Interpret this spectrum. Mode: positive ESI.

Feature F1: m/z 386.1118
261.0887 208 C13H13N2O4+
250.0749 153
239.1066 132
174.0391 47 C6H8NO5+
137.0457 37
134.0272 999 C4H8NO2S+
88.0218 171 C3H6NS+
Call: Tentatively NC(CCSCC1OC(n2cnc3c(O)ncnc32)C(O)C1O)C(=O)O (C14H19N5O6S, [M+H]+). Observed at 58 s.
Chance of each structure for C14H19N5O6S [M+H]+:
  NC(CCSCC1OC(n2cnc3c(O)ncnc32)C(O)C1O)C(=O)O (0.63)
  not listed (0.37)

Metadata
Sample origin: Mus musculus
Mass spectrometer: Q Exactive
Preparation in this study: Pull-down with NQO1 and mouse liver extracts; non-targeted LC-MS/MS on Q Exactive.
Material: liver extract
Study: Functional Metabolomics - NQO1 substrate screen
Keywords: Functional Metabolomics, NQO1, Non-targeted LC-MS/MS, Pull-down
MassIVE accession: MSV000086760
